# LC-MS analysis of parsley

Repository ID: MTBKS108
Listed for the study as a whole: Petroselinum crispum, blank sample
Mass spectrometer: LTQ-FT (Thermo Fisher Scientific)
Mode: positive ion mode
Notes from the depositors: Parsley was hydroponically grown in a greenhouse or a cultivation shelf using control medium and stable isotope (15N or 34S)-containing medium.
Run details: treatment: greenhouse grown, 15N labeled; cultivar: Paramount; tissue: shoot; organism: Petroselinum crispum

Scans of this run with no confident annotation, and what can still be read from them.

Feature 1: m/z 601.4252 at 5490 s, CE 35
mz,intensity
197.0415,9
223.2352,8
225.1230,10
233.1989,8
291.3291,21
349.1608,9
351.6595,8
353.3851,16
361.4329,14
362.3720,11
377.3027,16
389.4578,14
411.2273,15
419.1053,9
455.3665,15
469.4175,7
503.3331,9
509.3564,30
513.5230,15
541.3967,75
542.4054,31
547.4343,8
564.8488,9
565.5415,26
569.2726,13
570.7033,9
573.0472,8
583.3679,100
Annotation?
Neutral losses: C6H10O4 to 455.3665. Ion formula probably C40H57O4+. This scan alone may not settle the call. Much of the strong signal is not assigned to this ion.

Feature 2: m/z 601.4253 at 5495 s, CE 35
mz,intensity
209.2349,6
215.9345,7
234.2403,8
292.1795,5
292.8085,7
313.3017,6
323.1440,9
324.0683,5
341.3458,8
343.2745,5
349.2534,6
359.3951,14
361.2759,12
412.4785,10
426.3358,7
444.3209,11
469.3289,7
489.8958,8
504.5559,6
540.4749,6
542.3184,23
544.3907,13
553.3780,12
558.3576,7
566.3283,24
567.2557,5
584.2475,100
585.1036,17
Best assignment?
Ion formula probably C40H57O4+. This scan alone may not settle the call. Much of the strong signal is not assigned to this ion.

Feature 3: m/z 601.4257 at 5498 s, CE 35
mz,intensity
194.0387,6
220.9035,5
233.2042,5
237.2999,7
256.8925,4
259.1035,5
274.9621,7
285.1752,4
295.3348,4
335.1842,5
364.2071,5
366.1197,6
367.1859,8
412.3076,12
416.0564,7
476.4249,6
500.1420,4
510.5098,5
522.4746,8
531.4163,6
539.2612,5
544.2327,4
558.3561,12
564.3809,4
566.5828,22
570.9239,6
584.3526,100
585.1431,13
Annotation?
Ion formula probably C40H57O4+. This scan alone may not settle the call. Much of the strong signal is not assigned to this ion.

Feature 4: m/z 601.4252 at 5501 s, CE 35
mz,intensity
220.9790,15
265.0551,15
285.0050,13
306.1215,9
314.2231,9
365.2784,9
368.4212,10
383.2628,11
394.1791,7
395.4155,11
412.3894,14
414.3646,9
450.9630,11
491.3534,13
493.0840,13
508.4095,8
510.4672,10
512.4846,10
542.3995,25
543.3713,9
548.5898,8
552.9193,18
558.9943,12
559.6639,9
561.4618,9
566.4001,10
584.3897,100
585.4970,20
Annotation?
Ion formula probably C40H57O4+. This scan alone may not settle the call. Much of the strong signal is not assigned to this ion.

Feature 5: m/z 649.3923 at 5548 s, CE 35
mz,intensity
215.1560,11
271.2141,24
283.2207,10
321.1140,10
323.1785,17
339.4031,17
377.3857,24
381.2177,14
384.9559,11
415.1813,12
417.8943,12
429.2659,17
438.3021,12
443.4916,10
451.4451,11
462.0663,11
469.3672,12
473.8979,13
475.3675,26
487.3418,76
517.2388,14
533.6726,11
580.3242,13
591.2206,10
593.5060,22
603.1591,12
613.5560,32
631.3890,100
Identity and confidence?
Neutral losses: C6H10O5 to 487.3418. Ion formula probably C34H58NaO10+.

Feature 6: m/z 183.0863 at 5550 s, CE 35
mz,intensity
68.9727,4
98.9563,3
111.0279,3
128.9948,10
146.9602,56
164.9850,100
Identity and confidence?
Ion formula probably C6H15O6+. This scan alone may not settle the call. Much of the strong signal is not assigned to this ion.

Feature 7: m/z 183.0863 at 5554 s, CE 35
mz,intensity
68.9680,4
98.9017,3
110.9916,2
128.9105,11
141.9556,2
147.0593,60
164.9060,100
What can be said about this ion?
Ion formula probably C6H15O6+. Much of the strong signal is not assigned to this ion.

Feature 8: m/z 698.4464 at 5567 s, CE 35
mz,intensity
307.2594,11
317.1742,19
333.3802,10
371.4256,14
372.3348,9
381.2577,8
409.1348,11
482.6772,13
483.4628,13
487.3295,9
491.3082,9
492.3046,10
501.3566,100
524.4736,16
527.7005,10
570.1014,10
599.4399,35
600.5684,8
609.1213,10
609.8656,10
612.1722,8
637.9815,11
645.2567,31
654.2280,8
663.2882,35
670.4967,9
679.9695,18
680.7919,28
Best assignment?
Fragments: 501.3566 C31H49O5+, 381.2577 C29H33+, 317.1742 C19H25O4+. Ion formula probably C37H64NO11+. Much of the strong signal is not assigned to this ion.

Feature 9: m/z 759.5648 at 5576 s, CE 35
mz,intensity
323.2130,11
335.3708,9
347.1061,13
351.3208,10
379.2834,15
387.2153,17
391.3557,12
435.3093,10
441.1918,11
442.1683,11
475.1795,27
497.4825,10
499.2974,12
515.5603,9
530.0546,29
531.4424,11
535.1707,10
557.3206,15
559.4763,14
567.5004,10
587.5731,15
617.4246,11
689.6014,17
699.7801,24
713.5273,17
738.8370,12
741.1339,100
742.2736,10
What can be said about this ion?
Main product ions: 587.5731 C35H75N2O4+, 531.4424 C34H59O4+, 391.3557 C26H47O2+, 379.2834 C23H39O4+. Ion formula probably C41H80N2O8P+. Much of the strong signal is not assigned to this ion.

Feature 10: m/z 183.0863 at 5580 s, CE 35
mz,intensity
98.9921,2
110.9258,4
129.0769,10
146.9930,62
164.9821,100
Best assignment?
Ion formula probably C6H15O6+. Much of the strong signal is not assigned to this ion.

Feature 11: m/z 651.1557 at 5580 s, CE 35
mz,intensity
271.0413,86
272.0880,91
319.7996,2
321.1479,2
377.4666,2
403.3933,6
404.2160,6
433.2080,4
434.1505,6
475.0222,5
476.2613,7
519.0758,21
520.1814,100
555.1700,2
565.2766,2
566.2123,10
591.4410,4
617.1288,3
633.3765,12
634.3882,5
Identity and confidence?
Tentative formulas, best first: C21H37N2O17P2+, score 0.11.

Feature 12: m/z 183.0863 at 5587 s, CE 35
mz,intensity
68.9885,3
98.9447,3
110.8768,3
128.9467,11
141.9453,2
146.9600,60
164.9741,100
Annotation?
Ion formula probably C6H15O6+. Much of the strong signal is not assigned to this ion.

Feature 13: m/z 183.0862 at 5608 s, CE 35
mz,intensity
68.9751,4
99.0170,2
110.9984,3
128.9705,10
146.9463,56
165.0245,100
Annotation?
Ion formula probably C6H15O6+. Much of the strong signal is not assigned to this ion.

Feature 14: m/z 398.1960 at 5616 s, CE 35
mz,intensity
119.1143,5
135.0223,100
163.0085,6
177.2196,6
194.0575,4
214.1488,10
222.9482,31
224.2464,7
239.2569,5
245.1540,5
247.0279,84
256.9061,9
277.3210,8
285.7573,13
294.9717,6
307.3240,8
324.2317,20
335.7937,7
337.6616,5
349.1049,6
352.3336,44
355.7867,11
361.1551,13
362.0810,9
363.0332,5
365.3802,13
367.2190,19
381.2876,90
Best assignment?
Ion formula probably C23H28NO5+. Much of the strong signal is not assigned to this ion.

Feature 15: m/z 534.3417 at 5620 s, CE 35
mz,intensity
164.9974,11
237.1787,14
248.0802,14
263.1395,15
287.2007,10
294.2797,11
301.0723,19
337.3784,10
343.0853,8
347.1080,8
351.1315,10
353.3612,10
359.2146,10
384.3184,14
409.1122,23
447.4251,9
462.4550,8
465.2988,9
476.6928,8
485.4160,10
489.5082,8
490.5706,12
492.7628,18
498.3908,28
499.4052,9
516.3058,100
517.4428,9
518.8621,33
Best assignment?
Fragments: 294.2797 C19H36NO+, 287.2007 C19H27O2+. Ion formula probably C30H48NO7+. Much of the strong signal is not assigned to this ion.

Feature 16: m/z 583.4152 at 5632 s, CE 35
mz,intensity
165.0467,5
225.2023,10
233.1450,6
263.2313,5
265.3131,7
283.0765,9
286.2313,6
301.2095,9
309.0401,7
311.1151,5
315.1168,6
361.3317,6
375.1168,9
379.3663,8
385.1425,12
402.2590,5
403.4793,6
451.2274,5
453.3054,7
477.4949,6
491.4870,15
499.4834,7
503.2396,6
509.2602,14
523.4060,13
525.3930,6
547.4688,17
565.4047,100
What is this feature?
Neutral losses: H2O to 565.4047. Ion formula probably C40H55O3+. Another ion of the same compound would help confirm this. Confidence 0.62.

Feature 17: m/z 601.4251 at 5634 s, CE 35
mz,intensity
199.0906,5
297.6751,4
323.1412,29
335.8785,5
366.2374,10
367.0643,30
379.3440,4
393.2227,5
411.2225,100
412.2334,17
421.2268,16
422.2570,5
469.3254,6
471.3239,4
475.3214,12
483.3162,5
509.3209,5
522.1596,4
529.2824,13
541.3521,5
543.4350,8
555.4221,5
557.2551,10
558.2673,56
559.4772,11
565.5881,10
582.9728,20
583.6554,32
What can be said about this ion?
Ion formula probably C40H57O4+. This scan alone may not settle the call. Much of the strong signal is not assigned to this ion.

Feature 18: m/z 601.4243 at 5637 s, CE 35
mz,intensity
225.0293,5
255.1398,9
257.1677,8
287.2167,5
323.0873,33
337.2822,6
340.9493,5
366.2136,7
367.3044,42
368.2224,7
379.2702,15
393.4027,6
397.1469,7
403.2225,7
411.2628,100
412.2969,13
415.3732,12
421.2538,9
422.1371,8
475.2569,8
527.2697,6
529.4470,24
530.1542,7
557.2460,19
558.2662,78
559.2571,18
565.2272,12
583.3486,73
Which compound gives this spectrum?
Ion formula probably C40H57O4+. This scan alone may not settle the call. Much of the strong signal is not assigned to this ion.

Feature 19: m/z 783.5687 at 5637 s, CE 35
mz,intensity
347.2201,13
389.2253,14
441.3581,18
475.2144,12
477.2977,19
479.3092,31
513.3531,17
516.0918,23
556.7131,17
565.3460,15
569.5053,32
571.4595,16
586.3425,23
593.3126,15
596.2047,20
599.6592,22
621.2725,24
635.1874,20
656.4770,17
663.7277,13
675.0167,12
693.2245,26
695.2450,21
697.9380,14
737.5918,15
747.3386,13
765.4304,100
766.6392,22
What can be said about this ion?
Ion formula probably C44H81NO8P+. What was isolated is the M+1 isotope of that ion.
